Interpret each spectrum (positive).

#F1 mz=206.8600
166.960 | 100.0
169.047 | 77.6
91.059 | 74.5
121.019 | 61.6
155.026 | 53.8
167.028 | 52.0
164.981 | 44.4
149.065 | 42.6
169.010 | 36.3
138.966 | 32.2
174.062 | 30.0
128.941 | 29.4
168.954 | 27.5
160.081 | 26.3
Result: No confident match or formula. Retention time: 2.4 min.

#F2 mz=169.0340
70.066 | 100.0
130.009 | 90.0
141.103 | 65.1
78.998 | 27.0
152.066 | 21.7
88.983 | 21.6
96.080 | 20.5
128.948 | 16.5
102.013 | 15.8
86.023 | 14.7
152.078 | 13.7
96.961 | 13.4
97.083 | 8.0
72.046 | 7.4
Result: No annotation. Retention time: 2.3 min.

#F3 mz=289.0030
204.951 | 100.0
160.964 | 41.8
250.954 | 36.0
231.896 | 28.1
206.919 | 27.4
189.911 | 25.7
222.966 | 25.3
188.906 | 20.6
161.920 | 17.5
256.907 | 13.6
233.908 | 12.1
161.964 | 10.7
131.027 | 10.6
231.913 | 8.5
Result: Reads as inorganic or metal-containing ion. Retention time: 2.1 min.

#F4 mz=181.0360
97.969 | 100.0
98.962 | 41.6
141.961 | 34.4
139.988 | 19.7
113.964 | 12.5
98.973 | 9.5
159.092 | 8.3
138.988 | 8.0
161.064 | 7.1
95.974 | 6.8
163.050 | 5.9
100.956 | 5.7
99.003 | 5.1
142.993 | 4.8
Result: Reads as inorganic or metal-containing ion. Retention time: 2.3 min.

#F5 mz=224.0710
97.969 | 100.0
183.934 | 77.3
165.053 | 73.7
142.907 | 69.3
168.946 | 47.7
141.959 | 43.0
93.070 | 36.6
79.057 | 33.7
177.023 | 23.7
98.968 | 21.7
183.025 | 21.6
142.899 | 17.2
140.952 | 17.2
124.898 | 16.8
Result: Reads as inorganic or metal-containing ion. This scan alone may not settle the call. Retention time: 2.0 min.

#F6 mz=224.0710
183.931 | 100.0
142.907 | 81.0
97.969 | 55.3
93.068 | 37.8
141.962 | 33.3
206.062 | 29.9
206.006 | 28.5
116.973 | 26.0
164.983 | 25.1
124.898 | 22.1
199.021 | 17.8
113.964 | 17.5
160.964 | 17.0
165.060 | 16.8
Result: Reads as inorganic or metal-containing ion. This scan alone may not settle the call. Retention time: 2.0 min.

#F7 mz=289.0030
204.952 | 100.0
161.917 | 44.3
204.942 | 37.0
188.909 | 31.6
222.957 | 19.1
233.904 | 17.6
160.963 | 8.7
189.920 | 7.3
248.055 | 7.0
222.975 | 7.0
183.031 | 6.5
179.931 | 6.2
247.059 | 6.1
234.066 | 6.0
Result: Reads as inorganic or metal-containing ion. Retention time: 2.1 min.

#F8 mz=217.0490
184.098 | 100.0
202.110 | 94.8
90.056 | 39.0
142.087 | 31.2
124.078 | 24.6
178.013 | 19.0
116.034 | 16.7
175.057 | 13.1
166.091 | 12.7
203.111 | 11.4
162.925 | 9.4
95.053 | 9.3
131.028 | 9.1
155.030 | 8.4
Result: Low-mass fragments fit 142.087 C7H12NO2+. Retention time: 2.4 min.

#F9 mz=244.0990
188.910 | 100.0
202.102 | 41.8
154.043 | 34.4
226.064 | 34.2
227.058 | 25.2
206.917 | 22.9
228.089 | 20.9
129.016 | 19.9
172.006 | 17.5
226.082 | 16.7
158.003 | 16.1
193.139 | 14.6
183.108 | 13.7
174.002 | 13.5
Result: Unassigned. Retention time: 2.4 min.

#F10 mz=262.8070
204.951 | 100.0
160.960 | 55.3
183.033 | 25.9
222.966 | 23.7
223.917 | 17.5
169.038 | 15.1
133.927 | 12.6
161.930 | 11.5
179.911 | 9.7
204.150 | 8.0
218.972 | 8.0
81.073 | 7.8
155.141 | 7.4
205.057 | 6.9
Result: Reads as inorganic or metal-containing ion. This scan alone may not settle the call. Retention time: 2.0 min.

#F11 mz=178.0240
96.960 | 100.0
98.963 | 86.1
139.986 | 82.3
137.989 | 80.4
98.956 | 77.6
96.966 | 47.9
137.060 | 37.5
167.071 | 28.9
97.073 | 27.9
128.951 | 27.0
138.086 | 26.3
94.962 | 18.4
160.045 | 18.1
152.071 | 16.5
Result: Unassigned. Retention time: 2.4 min.

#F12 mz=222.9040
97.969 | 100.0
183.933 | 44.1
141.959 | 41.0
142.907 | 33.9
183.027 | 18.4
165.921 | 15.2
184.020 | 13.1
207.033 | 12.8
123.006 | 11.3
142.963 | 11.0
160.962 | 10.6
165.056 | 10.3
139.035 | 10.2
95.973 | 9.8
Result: Reads as inorganic or metal-containing ion. Retention time: 2.2 min.

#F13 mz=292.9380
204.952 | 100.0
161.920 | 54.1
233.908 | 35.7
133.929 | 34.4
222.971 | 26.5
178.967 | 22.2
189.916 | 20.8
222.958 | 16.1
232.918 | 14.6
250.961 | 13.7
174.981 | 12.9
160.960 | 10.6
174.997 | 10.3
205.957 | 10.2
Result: Reads as inorganic or metal-containing ion. Retention time: 2.3 min.

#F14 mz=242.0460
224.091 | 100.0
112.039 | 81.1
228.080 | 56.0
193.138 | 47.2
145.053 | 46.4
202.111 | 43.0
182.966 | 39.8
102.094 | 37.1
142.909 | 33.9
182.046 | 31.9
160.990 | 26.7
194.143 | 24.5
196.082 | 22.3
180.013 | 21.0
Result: Unknown. Retention time: 2.4 min.

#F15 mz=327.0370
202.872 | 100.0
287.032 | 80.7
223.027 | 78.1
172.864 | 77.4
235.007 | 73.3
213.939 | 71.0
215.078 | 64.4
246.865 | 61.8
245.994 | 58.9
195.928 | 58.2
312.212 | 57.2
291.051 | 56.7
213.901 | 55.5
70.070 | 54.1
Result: Unassigned. Retention time: 2.3 min.

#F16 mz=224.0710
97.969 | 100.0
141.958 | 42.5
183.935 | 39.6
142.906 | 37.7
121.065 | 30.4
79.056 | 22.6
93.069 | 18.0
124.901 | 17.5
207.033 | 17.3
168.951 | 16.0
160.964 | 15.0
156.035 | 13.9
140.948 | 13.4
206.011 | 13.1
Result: Reads as inorganic or metal-containing ion. This scan alone may not settle the call. Retention time: 2.0 min.

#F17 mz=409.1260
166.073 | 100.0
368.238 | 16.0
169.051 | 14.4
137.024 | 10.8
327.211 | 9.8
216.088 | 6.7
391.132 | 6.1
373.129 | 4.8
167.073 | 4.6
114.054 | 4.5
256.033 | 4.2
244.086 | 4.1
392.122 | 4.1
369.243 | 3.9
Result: C19H25N2O4S2+; most likely C19H24N2O4S2 as [M+H]+. No structure assigned. This scan alone may not settle the call. Retention time: 2.4 min.

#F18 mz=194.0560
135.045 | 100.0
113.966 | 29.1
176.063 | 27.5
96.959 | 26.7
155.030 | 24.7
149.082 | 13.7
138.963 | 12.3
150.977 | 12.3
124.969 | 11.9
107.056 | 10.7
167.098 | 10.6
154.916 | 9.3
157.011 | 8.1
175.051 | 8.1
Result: Tentative formulas, best first: C8H8N3O3+ (score 0.08, explains 17%). Retention time: 2.1 min.

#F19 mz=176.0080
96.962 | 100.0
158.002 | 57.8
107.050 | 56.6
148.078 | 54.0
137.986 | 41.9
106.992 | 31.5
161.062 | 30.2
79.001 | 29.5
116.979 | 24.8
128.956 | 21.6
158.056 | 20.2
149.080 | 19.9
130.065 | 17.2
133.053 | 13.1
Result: Not annotated. Retention time: 2.3 min.

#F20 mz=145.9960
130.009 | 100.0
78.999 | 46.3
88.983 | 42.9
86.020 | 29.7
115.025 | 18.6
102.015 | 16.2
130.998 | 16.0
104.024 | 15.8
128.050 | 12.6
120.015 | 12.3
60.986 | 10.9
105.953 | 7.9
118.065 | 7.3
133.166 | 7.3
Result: Unassigned. Retention time: 2.1 min.

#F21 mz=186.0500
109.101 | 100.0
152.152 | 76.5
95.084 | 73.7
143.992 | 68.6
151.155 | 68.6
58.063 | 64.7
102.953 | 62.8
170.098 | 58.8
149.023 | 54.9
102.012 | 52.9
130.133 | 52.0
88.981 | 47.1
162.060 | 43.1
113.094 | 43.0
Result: No confident match or formula. Retention time: 2.2 min.

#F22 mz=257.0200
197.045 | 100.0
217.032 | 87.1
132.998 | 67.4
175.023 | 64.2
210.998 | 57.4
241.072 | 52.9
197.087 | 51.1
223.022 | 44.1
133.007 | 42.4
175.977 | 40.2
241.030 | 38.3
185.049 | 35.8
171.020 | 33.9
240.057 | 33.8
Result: Losses from the precursor: C3H2O3 to 171.020. Retention time: 2.4 min.

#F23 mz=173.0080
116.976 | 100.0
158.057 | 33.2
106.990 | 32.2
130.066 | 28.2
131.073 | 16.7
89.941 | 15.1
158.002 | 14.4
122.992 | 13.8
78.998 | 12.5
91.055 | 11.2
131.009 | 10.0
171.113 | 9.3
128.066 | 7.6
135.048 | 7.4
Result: Unknown. Retention time: 2.3 min.

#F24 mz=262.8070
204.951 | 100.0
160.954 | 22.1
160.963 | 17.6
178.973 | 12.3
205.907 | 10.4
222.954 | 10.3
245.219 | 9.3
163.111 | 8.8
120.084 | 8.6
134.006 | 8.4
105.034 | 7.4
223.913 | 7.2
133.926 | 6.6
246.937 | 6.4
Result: Reads as inorganic or metal-containing ion. Retention time: 2.0 min.

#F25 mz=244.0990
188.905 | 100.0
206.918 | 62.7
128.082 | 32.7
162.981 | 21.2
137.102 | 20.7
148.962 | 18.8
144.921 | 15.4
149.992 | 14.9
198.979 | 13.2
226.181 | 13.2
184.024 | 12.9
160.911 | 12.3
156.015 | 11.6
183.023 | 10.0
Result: Unassigned. Retention time: 2.4 min.

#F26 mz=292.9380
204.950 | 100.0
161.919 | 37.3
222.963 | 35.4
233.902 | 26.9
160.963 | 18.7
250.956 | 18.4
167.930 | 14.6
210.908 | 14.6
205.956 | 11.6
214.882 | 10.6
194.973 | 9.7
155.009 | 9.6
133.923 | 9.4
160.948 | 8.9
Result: Reads as inorganic or metal-containing ion. Retention time: 2.3 min.

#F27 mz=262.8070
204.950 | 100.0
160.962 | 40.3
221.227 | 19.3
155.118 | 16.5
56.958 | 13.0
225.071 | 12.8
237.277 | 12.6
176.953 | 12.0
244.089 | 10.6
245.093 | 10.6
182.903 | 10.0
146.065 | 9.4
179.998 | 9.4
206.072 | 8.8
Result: Reads as inorganic or metal-containing ion. This scan alone may not settle the call. Retention time: 2.0 min.

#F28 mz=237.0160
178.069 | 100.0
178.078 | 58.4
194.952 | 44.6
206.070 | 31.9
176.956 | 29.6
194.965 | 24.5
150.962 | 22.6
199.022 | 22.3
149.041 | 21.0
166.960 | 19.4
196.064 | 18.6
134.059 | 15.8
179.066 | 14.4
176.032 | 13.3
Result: Unassigned. Retention time: 2.2 min.

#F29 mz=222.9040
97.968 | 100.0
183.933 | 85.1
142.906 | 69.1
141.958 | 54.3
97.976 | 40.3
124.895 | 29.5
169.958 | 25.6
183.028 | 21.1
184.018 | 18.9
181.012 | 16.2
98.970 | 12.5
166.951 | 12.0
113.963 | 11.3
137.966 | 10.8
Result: Reads as inorganic or metal-containing ion. Retention time: 2.2 min.

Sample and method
Organism or sample type: Lecanicillium psalliotae
Instrument: Xevo TQ MS
Study design: Pure cultures of the hyperparasitic fungus Lecanicillium psalliotae were grown on different solid substrates (oats, brown rice, white rice, coffee) to compare their metabolite profiles. Runs include blanks and a pooled QC.
Medium: white rice
Strain: H35
Dataset: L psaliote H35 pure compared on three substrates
